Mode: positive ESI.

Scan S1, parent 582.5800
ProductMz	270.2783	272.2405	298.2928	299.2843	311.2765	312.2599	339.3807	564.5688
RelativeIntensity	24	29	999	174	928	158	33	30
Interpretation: Ion formula probably C37H76NO3+. This scan alone may not settle the call. Retention time: 3610 s.

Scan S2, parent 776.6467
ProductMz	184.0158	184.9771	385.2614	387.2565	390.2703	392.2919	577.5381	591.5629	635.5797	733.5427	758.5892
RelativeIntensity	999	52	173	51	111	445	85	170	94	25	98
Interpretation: Ion formula probably C44H91NO7P+. This scan alone may not settle the call. Retention time: 3588 s.

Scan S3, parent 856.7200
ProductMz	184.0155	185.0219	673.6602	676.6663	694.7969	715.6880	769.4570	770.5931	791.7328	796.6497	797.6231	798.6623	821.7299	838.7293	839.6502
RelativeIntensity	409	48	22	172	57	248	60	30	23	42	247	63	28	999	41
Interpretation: Ion formula probably C50H98NO9+. This scan alone may not settle the call. Much of the strong signal is not assigned to this ion. Retention time: 3592 s.

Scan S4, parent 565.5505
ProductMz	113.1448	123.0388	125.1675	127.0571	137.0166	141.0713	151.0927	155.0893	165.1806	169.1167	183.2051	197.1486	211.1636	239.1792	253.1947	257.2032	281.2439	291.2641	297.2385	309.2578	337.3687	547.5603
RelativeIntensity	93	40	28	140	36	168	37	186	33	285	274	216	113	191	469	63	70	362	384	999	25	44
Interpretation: Ion formula probably C37H73O3+. Another ion of the same compound would help confirm this. Retention time: 3601 s.

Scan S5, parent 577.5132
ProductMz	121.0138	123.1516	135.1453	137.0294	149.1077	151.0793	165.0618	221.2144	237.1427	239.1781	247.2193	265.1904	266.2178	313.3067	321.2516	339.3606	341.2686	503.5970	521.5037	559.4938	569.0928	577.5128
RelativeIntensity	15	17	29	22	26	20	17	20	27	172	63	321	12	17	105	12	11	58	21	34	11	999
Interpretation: Ion formula C37H69O4+; adduct and structure open. This scan alone may not settle the call. Retention time: 3634 s.

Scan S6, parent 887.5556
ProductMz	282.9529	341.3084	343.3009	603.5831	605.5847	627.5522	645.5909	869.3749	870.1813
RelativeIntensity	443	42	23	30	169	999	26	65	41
label	-	-	-	-	C40H77O3+	C38H75O6+	-	-	-
Interpretation: Tentatively the lipid PI 38:4 (C47H83O13P, [M+H]+). This scan alone may not settle the call. Estimated probability 0.67. Retention time: 3639 s.

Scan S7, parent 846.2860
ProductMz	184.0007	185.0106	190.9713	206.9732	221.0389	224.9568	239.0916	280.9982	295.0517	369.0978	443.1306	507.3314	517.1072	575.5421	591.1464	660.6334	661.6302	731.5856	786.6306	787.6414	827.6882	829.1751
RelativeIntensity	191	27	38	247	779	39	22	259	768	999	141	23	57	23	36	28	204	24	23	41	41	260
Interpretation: Likely siloxane background ion. This scan alone may not settle the call. Estimated probability 0.93. Retention time: 3625 s.

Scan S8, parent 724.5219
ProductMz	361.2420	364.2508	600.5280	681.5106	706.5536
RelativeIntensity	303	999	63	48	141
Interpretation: Ion formula probably C41H75NO7P+. This scan alone may not settle the call. Estimated probability 0.84. Retention time: 3686 s.

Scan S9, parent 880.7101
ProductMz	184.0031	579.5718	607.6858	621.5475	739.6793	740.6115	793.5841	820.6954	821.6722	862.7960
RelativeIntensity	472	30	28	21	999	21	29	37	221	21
label	-	-	-	-	C49H89NO3+•	-	-	-	C50H94O6P+ loss of C2H5NO	-
Interpretation: Likely the lipid PC O-44:4 (C52H98NO7P, [M+H]+). This scan alone may not settle the call. Estimated probability 0.90. Retention time: 3666 s.

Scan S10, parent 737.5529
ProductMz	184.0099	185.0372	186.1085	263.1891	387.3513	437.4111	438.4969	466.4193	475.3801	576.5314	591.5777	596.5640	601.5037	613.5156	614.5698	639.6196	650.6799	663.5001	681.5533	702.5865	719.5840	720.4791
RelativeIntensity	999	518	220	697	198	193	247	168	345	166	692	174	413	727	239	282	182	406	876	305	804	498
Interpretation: Ion formula probably C42H78N2O6P+. This scan alone may not settle the call. Retention time: 3660 s.

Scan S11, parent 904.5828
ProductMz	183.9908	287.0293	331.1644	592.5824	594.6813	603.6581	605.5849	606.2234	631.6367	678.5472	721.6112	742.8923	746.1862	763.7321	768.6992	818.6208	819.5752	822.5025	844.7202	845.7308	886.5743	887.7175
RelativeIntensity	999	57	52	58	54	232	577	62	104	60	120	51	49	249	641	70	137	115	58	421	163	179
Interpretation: Ion formula probably C47H87NO13P+. Retention time: 3585 s.

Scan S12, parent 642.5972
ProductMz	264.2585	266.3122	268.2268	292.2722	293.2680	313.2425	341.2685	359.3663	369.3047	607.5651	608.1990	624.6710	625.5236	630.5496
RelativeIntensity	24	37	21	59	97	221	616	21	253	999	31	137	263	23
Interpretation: Ion formula probably C39H80NO5+. Retention time: 3618 s.

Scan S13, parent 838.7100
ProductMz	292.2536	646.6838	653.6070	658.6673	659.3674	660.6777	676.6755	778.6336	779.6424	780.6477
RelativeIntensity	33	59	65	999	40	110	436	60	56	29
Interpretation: Ion formula probably C50H96NO8+. This scan alone may not settle the call. Retention time: 3594 s.

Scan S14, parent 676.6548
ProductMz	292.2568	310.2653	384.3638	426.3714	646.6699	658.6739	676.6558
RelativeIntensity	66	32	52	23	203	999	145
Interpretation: Ion formula probably C44H86NO3+. Much of the strong signal is not assigned to this ion. Retention time: 3606 s.

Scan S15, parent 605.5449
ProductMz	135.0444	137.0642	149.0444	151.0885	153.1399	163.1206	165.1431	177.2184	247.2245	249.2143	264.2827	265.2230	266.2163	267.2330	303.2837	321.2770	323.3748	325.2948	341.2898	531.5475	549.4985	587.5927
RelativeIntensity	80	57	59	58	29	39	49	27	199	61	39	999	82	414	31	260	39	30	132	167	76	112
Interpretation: Ion formula probably C39H73O4+. This scan alone may not settle the call. Retention time: 3679 s.

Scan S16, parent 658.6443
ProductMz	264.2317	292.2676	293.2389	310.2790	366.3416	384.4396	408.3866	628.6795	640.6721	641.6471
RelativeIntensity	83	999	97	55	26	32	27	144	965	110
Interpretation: Ion formula C44H84NO2+; adduct and structure open. This scan alone may not settle the call. Much of the strong signal is not assigned to this ion. Retention time: 3614 s.

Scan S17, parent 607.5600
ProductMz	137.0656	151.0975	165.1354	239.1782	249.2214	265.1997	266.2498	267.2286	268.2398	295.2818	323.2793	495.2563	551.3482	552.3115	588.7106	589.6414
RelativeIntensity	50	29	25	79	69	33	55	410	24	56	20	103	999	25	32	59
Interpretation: Ion formula probably C39H75O4+. This scan alone may not settle the call. Retention time: 3609 s.

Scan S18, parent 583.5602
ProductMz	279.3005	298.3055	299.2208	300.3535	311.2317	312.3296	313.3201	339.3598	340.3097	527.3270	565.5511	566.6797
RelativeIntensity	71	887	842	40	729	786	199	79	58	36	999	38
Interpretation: Ion formula probably C37H75O4+. Retention time: 3602 s.

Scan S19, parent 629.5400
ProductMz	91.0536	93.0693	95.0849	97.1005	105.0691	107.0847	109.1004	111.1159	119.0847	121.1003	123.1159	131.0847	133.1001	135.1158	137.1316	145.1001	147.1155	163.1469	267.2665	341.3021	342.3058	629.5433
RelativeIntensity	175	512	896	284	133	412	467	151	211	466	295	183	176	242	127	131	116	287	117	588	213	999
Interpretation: Small ions: 163.1469 C12H19+, 147.1155 C11H15+, 145.1001 C11H13+, 137.1316 C10H17+, 135.1158 C10H15+, 133.1001 C10H13+, 131.0847 C10H11+, 123.1159 C9H15+, 121.1003 C9H13+, 119.0847 C9H11+, 111.1159 C8H15+, 109.1004 C8H13+, 107.0847 C8H11+, 105.0691 C8H9+, 97.1005 C7H13+, 95.0849 C7H11+, 93.0693 C7H9+, 91.0536 C7H7+. Often a marker: 91.0536 (benzyl or tropylium); isomers are possible. Ranked ion formulas (unconfirmed): C36H73N2O6+, score 0.49. Retention time: 3636 s.

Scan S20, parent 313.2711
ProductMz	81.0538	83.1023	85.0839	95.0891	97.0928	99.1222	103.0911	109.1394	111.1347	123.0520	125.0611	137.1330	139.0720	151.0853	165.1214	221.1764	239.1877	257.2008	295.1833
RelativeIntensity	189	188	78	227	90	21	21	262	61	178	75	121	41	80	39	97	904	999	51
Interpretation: Ion formula probably C19H37O3+. This scan alone may not settle the call. Much of the strong signal is not assigned to this ion. Retention time: 3603 s.

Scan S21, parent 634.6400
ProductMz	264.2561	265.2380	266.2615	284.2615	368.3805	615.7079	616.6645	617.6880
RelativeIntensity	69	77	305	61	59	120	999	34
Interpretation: Likely inorganic or metal-containing ion. This scan alone may not settle the call. Estimated probability 0.70. Retention time: 3663 s.

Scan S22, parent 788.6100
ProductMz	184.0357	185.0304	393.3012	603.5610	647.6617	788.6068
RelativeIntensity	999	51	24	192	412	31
label	C4H11NO5P+	-	-	-	-	C44H87NO8P+ (precursor)
Interpretation: Likely the lipid PC 36:1 (C44H86NO8P, [M+H]+). Estimated probability 0.75. Retention time: 3644 s.

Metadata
Organism or sample type: Homo sapiens
Acquired on: LTQ Orbitrap Velos
Study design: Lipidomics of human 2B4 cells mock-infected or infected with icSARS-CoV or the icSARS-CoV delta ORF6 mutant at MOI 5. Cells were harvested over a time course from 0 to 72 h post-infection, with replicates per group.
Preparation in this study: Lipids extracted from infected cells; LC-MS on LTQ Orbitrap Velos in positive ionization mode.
Run details: time: 0 h post-infection; dose: MOI 5; material: cells; method: lipidomics, positive ionization, LTQ Orbitrap Velos; strain: 2B4; treatment: icSARS-CoV delta ORF6 mutant infection
Dataset: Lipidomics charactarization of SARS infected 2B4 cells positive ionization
Keywords: proteomics
